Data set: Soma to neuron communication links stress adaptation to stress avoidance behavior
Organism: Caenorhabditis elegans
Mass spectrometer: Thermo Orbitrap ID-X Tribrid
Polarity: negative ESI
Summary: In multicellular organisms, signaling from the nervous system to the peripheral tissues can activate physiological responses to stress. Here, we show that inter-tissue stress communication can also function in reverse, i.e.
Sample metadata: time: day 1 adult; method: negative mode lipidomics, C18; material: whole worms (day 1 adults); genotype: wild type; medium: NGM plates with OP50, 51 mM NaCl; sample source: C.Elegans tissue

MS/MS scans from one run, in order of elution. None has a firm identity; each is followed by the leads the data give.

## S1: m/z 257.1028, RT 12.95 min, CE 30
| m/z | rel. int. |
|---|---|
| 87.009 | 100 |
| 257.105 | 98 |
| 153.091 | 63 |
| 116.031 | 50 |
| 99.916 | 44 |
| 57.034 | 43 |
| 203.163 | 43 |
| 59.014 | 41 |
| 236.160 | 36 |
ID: Ion formula probably C12H17O6-. This scan alone may not settle the call. The spectrum may be mixed.

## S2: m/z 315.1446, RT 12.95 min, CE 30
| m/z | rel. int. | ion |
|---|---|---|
| 59.014 | 100 | C2H3O2- |
| 87.009 | 25 | C3H3O3- |
| 315.143 | 23 | C15H23O7- precursor |
| 255.232 | 14 |  |
| 99.046 | 14 | C5H7O2- |
| 97.066 | 13 | C6H9O- |
| 112.134 | 13 |  |
ID: Ion formula C15H23O7-; adduct and structure open. This scan alone may not settle the call.

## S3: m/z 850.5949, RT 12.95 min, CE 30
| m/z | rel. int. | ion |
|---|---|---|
| 301.217 | 100 | C20H29O2- |
| 776.560 | 27 | C45H79NO7P- (C3H6O2 lost) |
| 492.348 | 21 |  |
| 257.227 | 21 | C19H29- |
| 302.222 | 9 |  |
| 777.557 | 6 |  |
| 168.043 | 6 | C4H11NO4P- |
| 474.337 | 5 |  |
| 301.261 | 4 |  |
| 330.048 | 3 |  |
| 260.846 | 3 |  |
| 423.661 | 3 |  |
ID: Tentatively the lipid PC O-38:6 (C46H82NO7P, [M+CH3COO]-).

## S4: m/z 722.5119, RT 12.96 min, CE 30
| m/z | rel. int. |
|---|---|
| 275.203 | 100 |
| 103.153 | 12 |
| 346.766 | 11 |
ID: Tentatively the lipid PE O-36:5 (C41H74NO7P, [M-H]-). This scan alone may not settle the call.

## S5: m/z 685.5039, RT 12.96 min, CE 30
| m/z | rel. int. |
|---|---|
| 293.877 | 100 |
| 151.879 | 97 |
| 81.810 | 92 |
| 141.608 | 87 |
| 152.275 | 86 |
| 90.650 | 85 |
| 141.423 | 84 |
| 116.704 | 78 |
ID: Ion formula probably C42H69O7-. This scan alone may not settle the call. Much of the strong signal is not assigned to this ion.

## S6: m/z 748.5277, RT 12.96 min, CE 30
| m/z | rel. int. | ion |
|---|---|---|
| 121.029 | 100 | C7H5O2- |
| 303.234 | 20 |  |
| 304.237 | 13 |  |
| 704.996 | 6 |  |
| 326.956 | 5 |  |
| 104.056 | 5 |  |
ID: Tentatively the lipid PE O-38:6 (C43H76NO7P, [M-H]-). This scan alone may not settle the call.

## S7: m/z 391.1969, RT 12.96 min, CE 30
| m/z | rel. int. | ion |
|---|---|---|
| 59.014 | 100 | C2H3O2- |
| 99.045 | 46 | C5H7O2- |
| 87.009 | 42 | C3H3O3- |
| 57.035 | 32 | C3H5O- |
ID: Ion formula probably C18H31O9-.

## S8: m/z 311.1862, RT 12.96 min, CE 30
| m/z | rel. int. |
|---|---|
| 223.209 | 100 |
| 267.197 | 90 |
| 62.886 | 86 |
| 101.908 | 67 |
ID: Ion formula probably C17H27O5-. The spectrum may be mixed.

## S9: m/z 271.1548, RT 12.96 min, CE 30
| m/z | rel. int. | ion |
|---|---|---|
| 87.009 | 100 | C3H3O3- |
| 59.014 | 70 | C2H3O2- |
| 183.103 | 61 | C10H15O3- (C4H8O2 lost) |
| 93.901 | 51 |  |
| 54.971 | 48 |  |
ID: Ion formula probably C14H23O5-. The spectrum may be mixed.

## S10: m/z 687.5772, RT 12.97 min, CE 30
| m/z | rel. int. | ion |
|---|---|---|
| 627.557 | 100 | C38H75O6- (C2H4O2 lost) |
| 85.029 | 97 | C4H5O2- |
| 101.024 | 59 | C4H5O3- |
| 131.035 | 54 | C5H7O4- |
| 73.029 | 38 | C3H5O2- |
| 113.024 | 18 | C5H5O3- |
| 83.014 | 18 | C4H3O2- |
| 628.560 | 15 |  |
| 495.518 | 15 |  |
| 89.024 | 6 | C3H5O3- |
| 86.001 | 5 |  |
| 225.183 | 3 |  |
| 224.111 | 3 |  |
| 158.826 | 3 |  |
ID: Ion formula probably C40H79O8-. This scan alone may not settle the call.

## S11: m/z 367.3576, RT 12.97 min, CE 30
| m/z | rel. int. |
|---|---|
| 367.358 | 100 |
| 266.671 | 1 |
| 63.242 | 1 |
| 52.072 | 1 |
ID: Ion formula probably C24H47O2-. This scan alone may not settle the call.

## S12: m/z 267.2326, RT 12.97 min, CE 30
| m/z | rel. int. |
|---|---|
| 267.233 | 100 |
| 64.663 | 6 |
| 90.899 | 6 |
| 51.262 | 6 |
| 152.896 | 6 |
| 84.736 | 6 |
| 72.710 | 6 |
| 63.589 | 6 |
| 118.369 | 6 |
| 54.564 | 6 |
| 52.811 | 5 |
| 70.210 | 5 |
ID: Ion formula probably C17H31O2-. This scan alone may not settle the call.

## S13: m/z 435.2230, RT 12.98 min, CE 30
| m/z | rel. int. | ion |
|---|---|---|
| 59.014 | 100 | C2H3O2- |
| 57.035 | 75 | C3H5O- |
| 73.029 | 53 | C3H5O2- |
| 324.903 | 42 |  |
| 315.391 | 41 |  |
ID: Ion formula probably C20H35O10-.

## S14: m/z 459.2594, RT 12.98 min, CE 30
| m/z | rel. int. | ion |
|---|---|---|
| 59.014 | 100 | C2H3O2- |
| 99.045 | 43 | C5H7O2- |
| 57.035 | 29 | C3H5O- |
| 82.065 | 27 |  |
| 89.860 | 27 |  |
ID: Ion formula probably C23H39O9-. The spectrum may be mixed.

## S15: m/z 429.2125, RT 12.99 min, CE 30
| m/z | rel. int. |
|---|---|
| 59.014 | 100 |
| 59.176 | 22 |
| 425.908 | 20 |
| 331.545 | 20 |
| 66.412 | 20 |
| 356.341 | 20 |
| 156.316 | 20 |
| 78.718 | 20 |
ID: Ion formula probably C21H33O9-. Much of the strong signal is not assigned to this ion. The spectrum may be mixed.
